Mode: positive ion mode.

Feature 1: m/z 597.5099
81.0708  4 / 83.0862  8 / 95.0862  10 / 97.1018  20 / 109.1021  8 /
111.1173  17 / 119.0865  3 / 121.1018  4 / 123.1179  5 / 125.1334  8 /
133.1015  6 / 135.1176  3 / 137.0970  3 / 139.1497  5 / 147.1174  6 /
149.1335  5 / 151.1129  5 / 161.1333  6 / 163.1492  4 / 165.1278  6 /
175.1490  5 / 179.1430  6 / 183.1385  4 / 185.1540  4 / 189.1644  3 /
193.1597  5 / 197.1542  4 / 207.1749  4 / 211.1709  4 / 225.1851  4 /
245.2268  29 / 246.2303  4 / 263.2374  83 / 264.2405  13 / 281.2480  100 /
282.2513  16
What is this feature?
Ion formula C36H69O6+; adduct and structure open. tR 586 s.

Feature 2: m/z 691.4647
45.0340  5 [C2H5O+] / 71.0858  5 [C5H11+] / 87.0446  17 [C4H7O2+] / 89.0602  91 [C4H9O2+] / 113.1325  3 /
121.0650  22 [C8H9O+] / 131.0703  11 [C6H11O3+] / 133.0866  100 [C6H13O3+] / 134.0917  4 / 135.0807  6 [C9H11O+] /
135.1175  3 / 147.0816  13 [C10H11O+] / 149.0975  6 [C10H13O+] / 163.1128  9 [C11H15O+] / 165.0920  9 [C10H13O2+] /
175.0972  13 [C8H15O4+] / 177.1131  50 [C8H17O4+] / 191.1077  3 / 209.1208  3 / 219.1222  4 /
221.1400  13 [C10H21O5+] / 233.1900  65 / 234.1950  7 / 259.2081  5 [C18H27O+] / 265.1671  6 /
277.2171  43 [C18H29O2+] / 278.2216  6 / 283.1737  3 / 303.2343  5 [C20H31O2+] / 309.1926  6 [C14H29O7+] /
321.2437  17 [C20H33O3+] / 322.2452  4 / 327.2016  3 / 353.2173  7 / 397.2407  3 /
691.4634  59 [precursor]
Identity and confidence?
C36H67O12+; most likely C36H66O12 as [M+H]+. No structure assigned. tR 591 s.
Possible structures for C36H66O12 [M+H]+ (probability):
0.30 Octoxynol-11, CC(C)(C)CC(C)(C)c1ccc(OCCOCCOCCOCCOCCOCCOCCOCCOCCOCCOCCO)cc1
0.16 CCCCCCCCc1ccc(OCCOCCOCCOCCOCCOCCOCCOCCOCCOCCOCCO)cc1
0.54 other

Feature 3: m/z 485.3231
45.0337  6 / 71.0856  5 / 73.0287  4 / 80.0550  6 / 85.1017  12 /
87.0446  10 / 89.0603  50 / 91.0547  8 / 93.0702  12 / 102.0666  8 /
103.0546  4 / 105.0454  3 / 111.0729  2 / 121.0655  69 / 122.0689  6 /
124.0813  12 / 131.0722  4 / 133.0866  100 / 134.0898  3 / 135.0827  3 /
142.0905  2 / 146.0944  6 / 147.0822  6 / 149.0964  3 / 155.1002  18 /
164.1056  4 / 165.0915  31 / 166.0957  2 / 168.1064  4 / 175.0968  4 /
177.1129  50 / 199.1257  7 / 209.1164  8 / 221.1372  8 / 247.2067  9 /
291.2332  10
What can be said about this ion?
Low-mass fragments fit 133.0866 C6H13O3+, 121.0655 C8H9O+, 102.0666 C3H8N3O+, 93.0702 C7H9+, 91.0547 C7H7+, 89.0603 C4H9O2+, 87.0446 C4H7O2+, 85.1017 C6H13+, 45.0337 C2H5O+. Formula candidates: C25H45N2O7+ (75% of fragment height). tR 604 s.

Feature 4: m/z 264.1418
55.0548  3 / 80.0497  11 [C5H6N+] / 83.0856  6 [C6H11+] / 116.0528  6 [C5H10NS+] / 117.0564  2 /
124.0221  50 [C6H6NS+] / 125.0236  2 / 130.0665  3 / 131.0734  3 / 149.0296  14 [C8H7NS+•] /
164.0534  100 [C9H10NS+] / 165.0567  9 / 172.1163  4 / 173.1199  3 / 182.0628  4 /
206.1004  64 [C12H16NS+ loss of C3H6O] / 207.1026  6 / 264.1420  8 [precursor]
Best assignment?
Best ion formula, uncertain: C15H22NOS+. tR 581 s.

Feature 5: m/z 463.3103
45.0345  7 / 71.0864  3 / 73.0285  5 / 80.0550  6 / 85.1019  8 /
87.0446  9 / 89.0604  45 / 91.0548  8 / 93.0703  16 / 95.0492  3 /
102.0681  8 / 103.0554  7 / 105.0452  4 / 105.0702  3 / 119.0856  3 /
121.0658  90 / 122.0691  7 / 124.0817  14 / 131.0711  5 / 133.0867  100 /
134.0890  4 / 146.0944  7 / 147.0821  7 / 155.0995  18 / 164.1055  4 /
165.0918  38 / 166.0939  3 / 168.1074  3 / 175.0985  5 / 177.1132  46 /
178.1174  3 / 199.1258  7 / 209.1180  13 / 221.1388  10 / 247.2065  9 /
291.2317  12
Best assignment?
Low-mass fragments fit 133.0867 C6H13O3+, 121.0658 C8H9O+, 103.0554 C8H7+, 93.0703 C7H9+, 91.0548 C7H7+, 89.0604 C4H9O2+, 87.0446 C4H7O2+, 85.1019 C6H13+. tR 605 s.

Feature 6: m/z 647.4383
45.0343  5 [C2H5O+] / 57.0704  4 [C4H9+] / 71.0862  7 [C5H11+] / 87.0447  18 [C4H7O2+] / 89.0601  91 [C4H9O2+] /
113.1328  3 / 121.0650  24 [C8H9O+] / 131.0707  11 [C6H11O3+] / 133.0863  100 [C6H13O3+] / 134.0909  5 /
135.0811  4 [C9H11O+] / 147.0810  8 [C10H11O+] / 149.0969  6 [C10H13O+] / 163.1127  5 [C11H15O+] / 165.0925  9 [C10H13O2+] /
175.0963  11 / 177.1126  50 [C8H17O4+] / 178.1164  4 / 209.1182  7 [C12H17O3+] / 221.1390  14 [C10H21O5+] /
233.1907  56 [C16H25O+] / 234.1939  9 / 235.1320  3 / 259.2053  4 / 265.1647  7 /
277.2169  50 [C18H29O2+] / 278.2205  7 / 283.1750  5 / 303.2341  5 [C20H31O2+] / 309.1923  7 [C14H29O7+] /
321.2434  22 [C20H33O3+] / 322.2469  3 / 327.2025  4 / 353.2167  3 / 535.3116  6 /
647.4368  61 [precursor]
Annotation?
C34H63O11+; most likely C34H62O11 as [M+H]+. No structure assigned. tR 593 s.
Possible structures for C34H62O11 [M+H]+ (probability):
0.46 Oxtoxynol-10, CC(C)(C)CC(C)(C)c1ccc(OCCOCCOCCOCCOCCOCCOCCOCCOCCOCCO)cc1
0.54 other

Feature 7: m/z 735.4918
45.0347  4 / 71.0865  10 [C5H11+] / 87.0450  25 [C4H7O2+] / 89.0604  100 [C4H9O2+] / 90.0632  3 /
107.0712  3 / 113.1333  3 / 121.0651  20 [C8H9O+] / 131.0716  13 [C6H11O3+] / 133.0868  89 [C6H13O3+] /
135.0809  6 [C9H11O+] / 147.0804  12 [C10H11O+] / 149.0970  6 [C10H13O+] / 165.0921  7 [C10H13O2+] / 175.0969  8 [C8H15O4+] /
177.1133  37 [C8H17O4+] / 193.1235  3 / 209.1173  3 / 211.1344  3 / 219.1253  5 /
221.1389  14 [C10H21O5+] / 233.1907  63 [C16H25O+] / 234.1947  12 / 255.1612  3 / 259.2062  3 /
265.1656  8 [C12H25O6+] / 277.2173  40 [C18H29O2+] / 278.2200  6 / 283.1776  4 [C12H27O7+] / 303.2315  2 /
309.1906  6 / 321.2425  11 / 327.1994  3 / 353.2155  4 / 441.2716  3 /
735.4907  32 [precursor]
What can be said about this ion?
[M+H]+ of C38H70O13; a weak lead is CCCCCCCCc1ccc(OCCOCCOCCOCCOCCOCCOCCOCCOCCOCCOCCOCCO)cc1 or something close to it. tR 591 s.
Possible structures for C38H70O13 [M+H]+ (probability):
0.30 CC(C)(C)CC(C)(C)c1ccc(OCCOCCOCCOCCOCCOCCOCCOCCOCCOCCOCCOCCO)cc1
0.16 CCCCCCCCc1ccc(OCCOCCOCCOCCOCCOCCOCCOCCOCCOCCOCCOCCO)cc1
0.54 other

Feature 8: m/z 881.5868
45.0343  2 / 85.1016  7 [C6H13+] / 87.0447  26 [C4H7O2+] / 89.0602  84 [C4H9O2+] / 90.0637  2 /
117.0920  3 / 121.0657  13 [C8H9O+] / 131.0712  11 [C6H11O3+] / 133.0868  100 [C6H13O3+] / 134.0905  4 /
135.0809  2 / 147.0811  12 [C10H11O+] / 149.0969  7 [C10H13O+] / 163.1127  4 / 165.0914  10 [C10H13O2+] /
175.0977  8 [C8H15O4+] / 177.1128  26 [C8H17O4+] / 191.1072  3 / 193.1223  3 / 209.1185  3 /
219.1246  3 / 221.1389  4 [C10H21O5+] / 247.2062  66 [C17H27O+] / 248.2100  8 / 265.1661  3 /
273.2225  6 [C19H29O+] / 291.2325  62 [C19H31O2+] / 292.2362  9 / 309.1915  3 / 335.2585  3 /
353.2192  3 / 397.2458  2 / 881.5852  34 [precursor]
What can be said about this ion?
[M+H]+ of C45H84O16; a weak lead is CCCCCCCCCc1ccc(OCCOCCOCCOCCOCCOCCOCCOCCOCCOCCOCCOCCOCCOCCOCCO)cc1 or something close to it. tR 606 s.
Possible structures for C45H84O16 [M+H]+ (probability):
0.41 CCCCCCCCCc1ccc(OCCOCCOCCOCCOCCOCCOCCOCCOCCOCCOCCOCCOCCOCCOCCO)cc1
0.04 CCC(C)CCC(CC)c1ccc(OCCOCCOCCOCCOCCOCCOCCOCCOCCOCCOCCOCCOCCOCCOCCO)cc1
0.55 other

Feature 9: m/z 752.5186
45.0344  3 / 57.0708  3 / 71.0862  6 [C5H11+] / 87.0443  12 [C4H7O2+] / 89.0604  100 [C4H9O2+] /
90.0635  5 / 113.1330  2 / 121.0656  16 [C8H9O+] / 131.0713  5 [C6H11O3+] / 133.0867  84 [C6H13O3+] /
134.0895  3 / 135.0816  3 / 147.0811  15 [C10H11O+] / 149.0959  3 / 163.1128  5 [C11H15O+] /
165.0912  11 [C10H13O2+] / 175.0990  3 / 177.1130  12 [C8H17O4+] / 209.1187  2 / 233.1908  86 [C16H25O+] /
234.1942  9 / 259.2060  3 / 277.2170  50 [C18H29O2+] / 278.2197  6 / 735.4932  2 /
752.5165  100 [precursor]
What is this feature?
[M+NH4]+ of C38H70O13, probably CC(C)(C)CC(C)(C)c1ccc(OCCOCCOCCOCCOCCOCCOCCOCCOCCOCCOCCOCCO)cc1. Likely class: Benzene and substituted derivatives. tR 591 s.
Possible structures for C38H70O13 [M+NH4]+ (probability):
0.73 CC(C)(C)CC(C)(C)c1ccc(OCCOCCOCCOCCOCCOCCOCCOCCOCCOCCOCCOCCO)cc1
0.04 CCCCCCCCc1ccc(OCCOCCOCCOCCOCCOCCOCCOCCOCCOCCOCCOCCO)cc1
0.23 other

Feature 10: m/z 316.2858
70.0662  4 / 88.0767  49 [C4H10NO+] / 106.0873  100 [C4H12NO2+] / 107.0903  3 / 255.2333  23 [C16H31O2+ loss of C2H7NO] /
256.2368  3 / 298.2769  3 / 316.2861  14 [precursor]
What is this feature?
C18H38NO3+; most likely C18H37NO3 as [M+H]+. No structure assigned. Likely class: Fatty Acyls. tR 587 s.
Possible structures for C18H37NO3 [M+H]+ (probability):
0.30 N,N-bis(2-hydroxyethyl)tetradecanamide, CCCCCCCCCCCCCC(=O)N(CCO)CCO
0.70 other

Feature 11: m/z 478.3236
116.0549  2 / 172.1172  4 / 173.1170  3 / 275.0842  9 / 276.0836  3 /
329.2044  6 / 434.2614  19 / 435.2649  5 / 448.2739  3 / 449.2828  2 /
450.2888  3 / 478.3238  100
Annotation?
Best ion formula, uncertain: C33H40N3+. A better scan would help confirm this. tR 584 s.

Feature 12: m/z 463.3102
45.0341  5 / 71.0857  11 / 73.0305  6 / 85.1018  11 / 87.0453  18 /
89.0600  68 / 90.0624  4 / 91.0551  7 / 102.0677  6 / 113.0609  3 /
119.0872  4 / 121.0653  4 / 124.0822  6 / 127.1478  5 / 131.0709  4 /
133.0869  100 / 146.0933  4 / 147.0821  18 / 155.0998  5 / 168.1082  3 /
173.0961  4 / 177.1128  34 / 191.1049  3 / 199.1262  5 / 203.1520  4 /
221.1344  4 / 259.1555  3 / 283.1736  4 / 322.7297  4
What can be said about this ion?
Low-mass fragments fit 133.0869 C6H13O3+, 91.0551 C7H7+, 89.0600 C4H9O2+, 85.1018 C6H13+, 71.0857 C5H11+, 45.0341 C2H5O+. tR 577 s.

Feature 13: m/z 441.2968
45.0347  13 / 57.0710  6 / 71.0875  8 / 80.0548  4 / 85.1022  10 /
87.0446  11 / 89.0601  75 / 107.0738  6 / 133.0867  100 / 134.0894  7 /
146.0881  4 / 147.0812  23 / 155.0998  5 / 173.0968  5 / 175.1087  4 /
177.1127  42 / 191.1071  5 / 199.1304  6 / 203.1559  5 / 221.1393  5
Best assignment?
Formula candidates: C23H41N2O6+ (71% of fragment height). Top candidate: [M+H]+ of C23H40N2O6. Under C23H41N2O6+: fragments: 203.1559 C13H19N2+, 191.1071 C12H15O2+, 175.1087 C7H15N2O3+, 173.0968 C12H13O+, 147.0812 C10H11O+, 87.0446 C4H7O2+, 85.1022 C6H13+, 57.0710 C4H9+, 45.0347 C2H5O+. tR 578 s.

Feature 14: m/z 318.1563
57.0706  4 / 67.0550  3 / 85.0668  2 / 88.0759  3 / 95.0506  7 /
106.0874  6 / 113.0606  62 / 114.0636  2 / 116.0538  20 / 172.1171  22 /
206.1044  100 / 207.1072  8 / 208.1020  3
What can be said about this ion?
Formula candidates: C15H28NO2S2+ (76% of fragment height). Top candidate: [M+H]+ of C15H27NO2S2. Under C15H28NO2S2+: peaks explained: 206.1044 C9H20NS2+, 172.1171 C9H18NS+, 116.0538 C5H10NS+, 113.0606 C6H9O2+, 106.0874 C4H12NO2+, 95.0506 C6H7O+, 57.0706 C4H9+. tR 589 s.

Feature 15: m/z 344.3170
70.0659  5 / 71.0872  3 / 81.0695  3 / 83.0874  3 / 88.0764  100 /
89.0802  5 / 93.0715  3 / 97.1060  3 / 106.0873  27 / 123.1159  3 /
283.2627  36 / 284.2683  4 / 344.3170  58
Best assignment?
Low-mass fragments fit 106.0873 C4H12NO2+, 88.0764 C4H10NO+, 70.0659 C4H8N+. tR 588 s.

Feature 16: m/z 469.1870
69.0709  5 [C5H9+] / 87.0809  3 / 89.0600  5 [C4H9O2+] / 105.0937  3 / 133.0860  2 /
149.0242  100 [C8H5O3+] / 150.0271  3 / 235.1000  6 / 321.1705  79 [C18H25O5+] / 322.1748  12
What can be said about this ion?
Best ion formula, uncertain: C26H29O8+. tR 590 s.
Possible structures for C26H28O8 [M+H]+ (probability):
0.45 CC1(C)COC(=O)c2ccccc2C(=O)OCC(C)(C)COC(=O)c2ccccc2C(=O)OC1
0.05 CC1(C)COC(=O)c2cccc(c2)C(=O)OCC(C)(C)COC(=O)c2cccc(c2)C(=O)OC1
0.50 other

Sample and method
Source: Streptomyces sp. BRA-346
MS platform: ESI-qQTOF Impact II
Sample: extract: ethyl acetate crude extract; treatment: procaine; method: positive mode UPLC-MS/MS; dose: 100 uM
Title: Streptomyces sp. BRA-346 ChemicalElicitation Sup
